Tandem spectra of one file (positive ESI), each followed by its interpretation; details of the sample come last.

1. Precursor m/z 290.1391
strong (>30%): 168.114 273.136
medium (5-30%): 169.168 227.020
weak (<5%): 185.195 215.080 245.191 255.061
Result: Ion formula probably C16H20NO4+. Confidence 0.83. RT 2.8 min.
Structure candidates, most likely first: Ribalinium, COc1c2c([n+](C)c3ccc(O)cc13)OC(C(C)(C)O)C2 as [M]+, p=30% | Pteleatine, COc1c2c([n+](C)c3c(O)cccc13)OC(C(C)(C)O)C2 as [M]+, p=25% | O=C1CCC2C3CC4=C5C(O)(CC=C4O)OC1C52CCN3 as [M+H]+, p=5% | none of these, p=40%
Peak assignments: 273.136 C16H19NO3+•

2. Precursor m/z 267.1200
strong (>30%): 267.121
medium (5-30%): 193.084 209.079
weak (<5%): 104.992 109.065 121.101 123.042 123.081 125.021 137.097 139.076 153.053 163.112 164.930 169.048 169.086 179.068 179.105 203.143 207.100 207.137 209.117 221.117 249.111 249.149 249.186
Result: C12H20NaO5+; most likely C12H20O5 as [M+Na]+. No structure assigned. Confidence 0.83. RT 2.8 min.
Peak assignments: 109.065 C7H9O+ | 121.101 C9H13+ | 123.042 C5H8NaO2+ | 123.081 C8H11O+ | 125.021 C4H6NaO3+ | 137.097 C9H13O+ | 139.076 C8H11O2+ | 153.053 C6H10NaO3+ | 163.112 C11H15O+ | 169.048 C6H10NaO4+ (C6H10O lost) | 169.086 C9H13O3+ (C3H7NaO2 lost) | 179.068 C8H12NaO3+ (C4H8O2 lost) | 179.105 C9H16NaO2+ (C3H4O3 lost) | 193.084 C9H14NaO3+ (C3H6O2 lost) | 207.100 C10H16NaO3+ (C2H4O2 lost) | 209.079 C9H14NaO4+ (C3H6O lost) | 209.117 C12H17O3+ (H3NaO2 lost) | 249.111 C12H18NaO4+ (H2O lost) | 267.121 C12H20NaO5+ (precursor)

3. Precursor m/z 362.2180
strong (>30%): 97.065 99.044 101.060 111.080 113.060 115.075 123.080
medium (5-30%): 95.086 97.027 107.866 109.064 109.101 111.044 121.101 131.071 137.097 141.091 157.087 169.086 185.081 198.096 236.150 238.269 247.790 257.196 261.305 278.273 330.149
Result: C17H32NO7+; most likely C17H28O7 as [M+NH4]+. No structure assigned. Confidence 0.78. RT 2.9 min.
Peak assignments: 95.086 C7H11+ | 97.065 C6H9O+ | 99.044 C5H7O2+ | 101.060 C5H9O2+ | 109.064 C7H9O+ | 109.101 C8H13+ | 111.044 C6H7O2+ | 111.080 C7H11O+ | 113.060 C6H9O2+ | 115.075 C6H11O2+ | 121.101 C9H13+ | 123.080 C8H11O+ | 131.071 C6H11O3+ | 137.097 C9H13O+ | 141.091 C8H13O2+ | 157.087 C8H13O3+ | 169.086 C9H13O3+ | 185.081 C9H13O4+ | 236.150 C10H22NO5+

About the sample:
Instrument: LTQ Velos ETD
Study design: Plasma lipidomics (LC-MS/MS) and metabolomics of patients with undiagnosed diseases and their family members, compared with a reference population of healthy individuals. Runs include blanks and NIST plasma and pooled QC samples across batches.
Run type: pooled QC
Method: LC-MS/MS lipidomics, positive mode
Study: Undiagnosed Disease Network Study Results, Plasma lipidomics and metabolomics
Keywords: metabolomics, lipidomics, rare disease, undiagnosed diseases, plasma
